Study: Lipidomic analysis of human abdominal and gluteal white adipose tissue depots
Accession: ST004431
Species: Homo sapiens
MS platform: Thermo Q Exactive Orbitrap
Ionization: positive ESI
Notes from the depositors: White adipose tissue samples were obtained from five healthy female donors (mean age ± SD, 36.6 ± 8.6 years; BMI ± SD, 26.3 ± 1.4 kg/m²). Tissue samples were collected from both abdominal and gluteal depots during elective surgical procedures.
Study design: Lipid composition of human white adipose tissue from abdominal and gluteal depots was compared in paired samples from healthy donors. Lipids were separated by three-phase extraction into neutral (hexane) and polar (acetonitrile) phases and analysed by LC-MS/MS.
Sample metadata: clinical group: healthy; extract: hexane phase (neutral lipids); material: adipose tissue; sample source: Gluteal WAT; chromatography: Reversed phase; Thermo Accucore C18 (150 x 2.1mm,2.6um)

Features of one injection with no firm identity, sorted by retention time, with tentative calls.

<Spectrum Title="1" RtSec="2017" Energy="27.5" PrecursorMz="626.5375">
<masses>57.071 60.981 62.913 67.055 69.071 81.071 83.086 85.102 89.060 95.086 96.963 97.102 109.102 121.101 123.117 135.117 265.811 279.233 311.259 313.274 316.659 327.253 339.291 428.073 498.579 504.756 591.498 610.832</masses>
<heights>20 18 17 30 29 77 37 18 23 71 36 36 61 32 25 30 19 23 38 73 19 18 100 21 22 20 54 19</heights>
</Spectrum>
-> Tentative composition C37H72NO6+.
Peaks:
- 57.071: C4H9+
- 67.055: C5H7+
- 69.071: C5H9+
- 81.071: C6H9+
- 83.086: C6H11+
- 85.102: C6H13+
- 95.086: C7H11+
- 97.102: C7H13+
- 109.102: C8H13+
- 279.233: C18H31O2+
- 311.259: C19H35O3+
- 313.274: C19H37O3+
- 339.291: C21H39O3+

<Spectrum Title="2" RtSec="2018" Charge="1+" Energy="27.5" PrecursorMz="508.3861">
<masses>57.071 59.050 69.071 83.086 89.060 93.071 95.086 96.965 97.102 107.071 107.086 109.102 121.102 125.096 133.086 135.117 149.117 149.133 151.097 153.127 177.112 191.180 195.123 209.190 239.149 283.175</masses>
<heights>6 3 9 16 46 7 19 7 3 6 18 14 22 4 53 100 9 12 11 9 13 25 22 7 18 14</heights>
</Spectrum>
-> C26H54NO8+; most likely C26H50O8 as [M+NH4]+. No structure assigned.
Peaks:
- 57.071: C4H9+
- 69.071: C5H9+
- 83.086: C6H11+
- 89.060: C4H9O2+
- 93.071: C7H9+
- 95.086: C7H11+
- 107.071: C4H11O3+
- 107.086: C8H11+
- 109.102: C8H13+
- 133.086: C6H13O3+
- 151.097: C6H15O4+
- 153.127: C10H17O+
- 177.112: C8H17O4+
- 191.180: C14H23+
- 195.123: C8H19O5+
- 209.190: C14H25O+
- 239.149: C10H23O6+

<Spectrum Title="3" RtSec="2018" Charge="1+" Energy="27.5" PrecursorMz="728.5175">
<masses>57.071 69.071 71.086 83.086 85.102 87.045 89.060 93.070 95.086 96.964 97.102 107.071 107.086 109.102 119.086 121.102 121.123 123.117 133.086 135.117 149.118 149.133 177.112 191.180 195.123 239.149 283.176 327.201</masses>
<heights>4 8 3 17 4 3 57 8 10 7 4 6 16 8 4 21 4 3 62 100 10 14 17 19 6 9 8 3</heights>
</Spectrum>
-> Tentative composition C36H74NO13+. The call may need more than this one scan.
Candidates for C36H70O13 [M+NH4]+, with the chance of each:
- CCCCCCCCCC(=O)OCCOCCOCCOCCOCCOCCOCCOCCOCCOCCOC(=O)CCCCC (0.12)
- CCCCC(CC)C(=O)OCCOCCOCCOCCOCCOCCOCCOCCOCCOCCOC(=O)C(CC)CCCC (0.08)
- CCCCCCCC(=O)OCCOCCOCCOCCOCCOCCOCCOCCOCCOCCOC(=O)C(CC)CCCC (0.04)
- something else (0.76)
Peaks:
- 69.071: C5H9+
- 83.086: C6H11+
- 89.060: C4H9O2+
- 93.070: C7H9+
- 95.086: C7H11+
- 107.071: C4H11O3+
- 107.086: C8H11+
- 109.102: C8H13+
- 119.086: C9H11+
- 133.086: C6H13O3+
- 177.112: C8H17O4+
- 191.180: C14H23+
- 195.123: C8H19O5+
- 239.149: C10H23O6+
- 283.176: C12H27O7+

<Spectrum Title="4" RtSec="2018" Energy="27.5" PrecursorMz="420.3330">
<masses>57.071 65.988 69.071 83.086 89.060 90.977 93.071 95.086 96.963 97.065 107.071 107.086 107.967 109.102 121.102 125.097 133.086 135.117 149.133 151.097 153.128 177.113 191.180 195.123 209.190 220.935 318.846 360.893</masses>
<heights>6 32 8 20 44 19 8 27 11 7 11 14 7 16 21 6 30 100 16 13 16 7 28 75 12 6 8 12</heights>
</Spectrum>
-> C22H46NO6+; most likely C22H42O6 as [M+NH4]+. No structure assigned. This scan alone may not settle the call.
Peaks:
- 57.071: C4H9+
- 69.071: C5H9+
- 83.086: C6H11+
- 93.071: C7H9+
- 95.086: C7H11+
- 97.065: C6H9O+
- 107.071: C4H11O3+
- 107.086: C8H11+
- 109.102: C8H13+
- 125.097: C8H13O+
- 151.097: C6H15O4+
- 153.128: C10H17O+
- 191.180: C14H23+
- 195.123: C8H19O5+
- 209.190: C14H25O+

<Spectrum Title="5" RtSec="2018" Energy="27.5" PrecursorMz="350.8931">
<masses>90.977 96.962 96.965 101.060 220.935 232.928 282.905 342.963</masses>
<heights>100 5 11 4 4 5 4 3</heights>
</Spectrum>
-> Reads as inorganic or metal-containing ion.

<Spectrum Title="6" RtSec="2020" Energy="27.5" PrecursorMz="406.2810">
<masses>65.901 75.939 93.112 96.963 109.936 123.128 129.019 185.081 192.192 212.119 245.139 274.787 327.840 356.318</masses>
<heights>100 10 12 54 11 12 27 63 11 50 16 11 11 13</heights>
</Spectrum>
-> Composition C20H40NO7+; not identified further. This scan alone may not settle the call. Much of the strong signal is not assigned to this ion.

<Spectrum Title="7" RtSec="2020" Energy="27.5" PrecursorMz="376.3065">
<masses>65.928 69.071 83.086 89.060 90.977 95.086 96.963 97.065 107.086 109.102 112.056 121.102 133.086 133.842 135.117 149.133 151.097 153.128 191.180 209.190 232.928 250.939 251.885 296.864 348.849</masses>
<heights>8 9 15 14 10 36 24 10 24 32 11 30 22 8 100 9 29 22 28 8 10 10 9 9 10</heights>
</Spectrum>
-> Tentative composition C20H42NO5+.
Peaks:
- 69.071: C5H9+
- 83.086: C6H11+
- 95.086: C7H11+
- 97.065: C6H9O+
- 107.086: C8H11+
- 109.102: C8H13+
- 151.097: C6H15O4+
- 153.128: C10H17O+
- 191.180: C14H23+

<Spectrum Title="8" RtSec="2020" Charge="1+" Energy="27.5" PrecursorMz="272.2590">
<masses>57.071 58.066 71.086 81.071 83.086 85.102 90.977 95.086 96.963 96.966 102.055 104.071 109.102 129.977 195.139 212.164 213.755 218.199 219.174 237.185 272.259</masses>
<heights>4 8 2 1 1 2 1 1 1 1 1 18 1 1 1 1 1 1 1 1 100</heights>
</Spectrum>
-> [M+H]+ of C16H33NO2; a weak lead is 2-(Dodecyldimethylammonio)acetate, CCCCCCCCCCCC[N+](C)(C)CC(=O)[O-] or something close to it. Class: Carboxylic acids and derivatives.
Candidates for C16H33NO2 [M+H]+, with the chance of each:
- 2-(Dodecyldimethylammonio)acetate, CCCCCCCCCCCC[N+](C)(C)CC(=O)[O-] (0.68)
- something else (0.32)
Peaks:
- 57.071: C4H9+
- 58.066: C3H8N+
- 71.086: C5H11+
- 85.102: C6H13+
- 95.086: C7H11+
- 104.071: C4H10NO2+
- 109.102: C8H13+
- 272.259: C16H34NO2+ precursor

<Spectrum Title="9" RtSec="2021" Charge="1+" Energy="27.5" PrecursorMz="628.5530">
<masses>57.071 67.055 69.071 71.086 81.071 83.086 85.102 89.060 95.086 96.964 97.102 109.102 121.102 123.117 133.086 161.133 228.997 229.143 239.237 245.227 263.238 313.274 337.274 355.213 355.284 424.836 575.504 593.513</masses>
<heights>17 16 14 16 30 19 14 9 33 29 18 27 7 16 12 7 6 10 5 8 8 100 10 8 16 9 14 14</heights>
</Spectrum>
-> Composition C37H74NO6+; not identified further. Class: Glycerolipids.
Peaks:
- 57.071: C4H9+
- 67.055: C5H7+
- 69.071: C5H9+
- 71.086: C5H11+
- 81.071: C6H9+
- 83.086: C6H11+
- 85.102: C6H13+
- 95.086: C7H11+
- 97.102: C7H13+
- 109.102: C8H13+
- 161.133: C12H17+
- 239.237: C16H31O+
- 245.227: C18H29+
- 263.238: C18H31O+

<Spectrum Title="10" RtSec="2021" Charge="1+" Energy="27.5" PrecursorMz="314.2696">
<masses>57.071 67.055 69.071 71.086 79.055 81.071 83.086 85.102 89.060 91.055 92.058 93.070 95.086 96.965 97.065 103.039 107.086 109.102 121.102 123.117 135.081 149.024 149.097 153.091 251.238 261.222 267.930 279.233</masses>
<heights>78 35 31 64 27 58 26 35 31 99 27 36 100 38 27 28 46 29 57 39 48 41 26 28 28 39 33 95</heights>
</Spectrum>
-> Losses from the precursor: H2O + NH3 to 279.233. By mass alone: 109.102 C8H13+, 107.086 C8H11+, 103.039 C4H7O3+, 97.065 C6H9O+, 95.086 C7H11+, 93.070 C7H9+, 91.055 C7H7+, 89.060 C4H9O2+, 85.102 C6H13+, 83.086 C6H11+, 81.071 C6H9+, 79.055 C6H7+, 71.086 C5H11+, 69.071 C5H9+, 67.055 C5H7+, 57.071 C4H9+. Commonly read as 91.055 (benzyl or tropylium), 89.060 (polyethylene glycol unit), though other structures fit. The spectrum may be mixed.

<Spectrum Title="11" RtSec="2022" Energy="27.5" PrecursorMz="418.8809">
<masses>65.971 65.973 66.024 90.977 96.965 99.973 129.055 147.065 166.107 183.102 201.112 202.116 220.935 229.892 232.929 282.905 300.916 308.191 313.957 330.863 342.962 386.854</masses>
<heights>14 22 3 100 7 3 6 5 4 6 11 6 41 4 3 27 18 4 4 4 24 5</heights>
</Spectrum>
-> Reads as inorganic or metal-containing ion.

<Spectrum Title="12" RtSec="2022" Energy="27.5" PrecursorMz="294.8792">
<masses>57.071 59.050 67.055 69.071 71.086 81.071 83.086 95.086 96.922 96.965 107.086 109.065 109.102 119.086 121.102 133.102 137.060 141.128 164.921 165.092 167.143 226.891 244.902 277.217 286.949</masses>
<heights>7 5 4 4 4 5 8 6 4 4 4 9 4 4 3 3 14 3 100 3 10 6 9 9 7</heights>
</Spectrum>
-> By mass alone: 83.086 C6H11+, 81.071 C6H9+, 57.071 C4H9+. The spectrum may be mixed.

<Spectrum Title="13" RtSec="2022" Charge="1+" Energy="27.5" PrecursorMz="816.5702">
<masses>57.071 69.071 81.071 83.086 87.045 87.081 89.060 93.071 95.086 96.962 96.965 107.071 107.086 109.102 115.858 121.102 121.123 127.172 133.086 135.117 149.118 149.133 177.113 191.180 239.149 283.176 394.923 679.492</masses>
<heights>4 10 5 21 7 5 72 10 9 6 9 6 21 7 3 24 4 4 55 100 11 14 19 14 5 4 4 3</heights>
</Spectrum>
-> Tentative composition C40H82NO15+. The call may need more than this one scan.
Candidates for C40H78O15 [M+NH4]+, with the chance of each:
- CCCCCCCC(=O)OCCOCCOCCOCCOCCOCCOCCOCCOCCOCCOCCOCCOC(=O)CCCCCCC (0.31)
- CCCCCCCCCC(=O)OCCOCCOCCOCCOCCOCCOCCOCCOCCOCCOCCOCCOC(=O)CCCCC (0.08)
- CCCCC(CC)C(=O)OCCOCCOCCOCCOCCOCCOCCOCCOCCOCCOCCOCCOC(=O)C(CC)CCCC (0.08)
- CCCCCCCC(=O)OCCOCCOCCOCCOCCOCCOCCOCCOCCOCCOCCOCCOC(=O)C(CC)CCCC (0.06)
- something else (0.47)
Peaks:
- 57.071: C4H9+
- 69.071: C5H9+
- 81.071: C6H9+
- 83.086: C6H11+
- 87.045: C4H7O2+
- 87.081: C5H11O+
- 89.060: C4H9O2+
- 93.071: C7H9+
- 95.086: C7H11+
- 107.071: C4H11O3+
- 107.086: C8H11+
- 109.102: C8H13+
- 133.086: C6H13O3+
- 177.113: C8H17O4+
- 191.180: C14H23+
- 283.176: C12H27O7+

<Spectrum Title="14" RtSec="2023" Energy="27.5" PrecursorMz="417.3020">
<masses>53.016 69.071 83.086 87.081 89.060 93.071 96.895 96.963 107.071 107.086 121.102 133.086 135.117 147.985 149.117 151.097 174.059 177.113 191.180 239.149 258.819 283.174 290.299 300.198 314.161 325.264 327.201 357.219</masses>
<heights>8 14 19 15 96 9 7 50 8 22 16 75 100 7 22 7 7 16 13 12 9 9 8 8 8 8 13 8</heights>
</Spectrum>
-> By mass alone: 151.097 C6H15O4+, 133.086 C6H13O3+, 107.086 C8H11+, 107.071 C4H11O3+, 93.071 C7H9+, 89.060 C4H9O2+, 87.081 C5H11O+, 83.086 C6H11+, 69.071 C5H9+. Commonly read as 133.086 (polyethylene glycol unit), 89.060 (polyethylene glycol unit), though other structures fit.

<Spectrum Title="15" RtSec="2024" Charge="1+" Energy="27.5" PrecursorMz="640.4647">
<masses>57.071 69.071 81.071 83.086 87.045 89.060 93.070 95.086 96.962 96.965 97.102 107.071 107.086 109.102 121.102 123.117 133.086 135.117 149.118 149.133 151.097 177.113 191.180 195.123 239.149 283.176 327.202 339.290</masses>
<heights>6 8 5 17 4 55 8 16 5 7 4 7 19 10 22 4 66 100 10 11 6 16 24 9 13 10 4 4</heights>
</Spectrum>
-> Tentative composition C32H66NO11+. The call may need more than this one scan.
Peaks:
- 57.071: C4H9+
- 69.071: C5H9+
- 81.071: C6H9+
- 83.086: C6H11+
- 87.045: C4H7O2+
- 89.060: C4H9O2+
- 93.070: C7H9+
- 95.086: C7H11+
- 107.071: C4H11O3+
- 107.086: C8H11+
- 109.102: C8H13+
- 133.086: C6H13O3+
- 151.097: C6H15O4+
- 177.113: C8H17O4+
- 191.180: C14H23+
- 195.123: C8H19O5+
- 239.149: C10H23O6+
- 283.176: C12H27O7+

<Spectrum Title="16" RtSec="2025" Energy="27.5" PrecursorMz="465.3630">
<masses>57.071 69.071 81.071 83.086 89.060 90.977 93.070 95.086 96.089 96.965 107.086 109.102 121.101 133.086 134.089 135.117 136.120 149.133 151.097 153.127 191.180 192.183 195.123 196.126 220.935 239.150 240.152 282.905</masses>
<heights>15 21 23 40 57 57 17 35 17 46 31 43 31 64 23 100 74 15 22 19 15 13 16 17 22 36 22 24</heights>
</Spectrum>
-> By mass alone: 133.086 C6H13O3+, 109.102 C8H13+, 107.086 C8H11+, 95.086 C7H11+, 93.070 C7H9+, 89.060 C4H9O2+, 83.086 C6H11+, 81.071 C6H9+, 69.071 C5H9+, 57.071 C4H9+. Commonly read as 133.086 (polyethylene glycol unit), 89.060 (polyethylene glycol unit), though other structures fit.

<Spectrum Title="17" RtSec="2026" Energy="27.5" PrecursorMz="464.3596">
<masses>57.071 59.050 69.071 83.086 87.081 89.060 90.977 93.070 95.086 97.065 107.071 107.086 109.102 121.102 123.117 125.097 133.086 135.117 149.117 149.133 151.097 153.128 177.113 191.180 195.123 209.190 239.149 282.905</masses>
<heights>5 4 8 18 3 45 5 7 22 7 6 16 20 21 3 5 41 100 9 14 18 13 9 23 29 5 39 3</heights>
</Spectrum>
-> Candidate ion formulas, none certain: C24H50NO7+ 0.86. If right, neutral C24H46O7, [M+NH4]+. Under C24H50NO7+: peaks explained: 239.149 C10H23O6+, 209.190 C14H25O+, 195.123 C8H19O5+, 191.180 C14H23+, 153.128 C10H17O+, 151.097 C6H15O4+, 125.097 C8H13O+, 109.102 C8H13+, 107.086 C8H11+, 107.071 C4H11O3+, 97.065 C6H9O+, 95.086 C7H11+, 93.070 C7H9+, 83.086 C6H11+, 69.071 C5H9+, 59.050 C3H7O+, 57.071 C4H9+.

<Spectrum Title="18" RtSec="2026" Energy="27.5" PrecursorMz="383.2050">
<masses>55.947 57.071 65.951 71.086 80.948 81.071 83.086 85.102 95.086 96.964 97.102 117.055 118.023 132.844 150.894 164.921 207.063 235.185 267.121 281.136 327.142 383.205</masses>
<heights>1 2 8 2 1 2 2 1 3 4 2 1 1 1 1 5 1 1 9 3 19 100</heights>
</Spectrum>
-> Tentative composition C18H32NaO7+.

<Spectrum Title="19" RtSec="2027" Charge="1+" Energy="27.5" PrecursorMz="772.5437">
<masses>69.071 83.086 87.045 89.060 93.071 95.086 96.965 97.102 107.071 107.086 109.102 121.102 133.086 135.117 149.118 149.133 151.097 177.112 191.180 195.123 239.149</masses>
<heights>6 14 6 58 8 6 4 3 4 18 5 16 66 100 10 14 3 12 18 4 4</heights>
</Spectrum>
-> Tentative composition C38H78NO14+. The call may need more than this one scan.
Peaks:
- 69.071: C5H9+
- 83.086: C6H11+
- 87.045: C4H7O2+
- 89.060: C4H9O2+
- 93.071: C7H9+
- 95.086: C7H11+
- 107.071: C4H11O3+
- 107.086: C8H11+
- 109.102: C8H13+
- 133.086: C6H13O3+
- 177.112: C8H17O4+
- 191.180: C14H23+
- 195.123: C8H19O5+
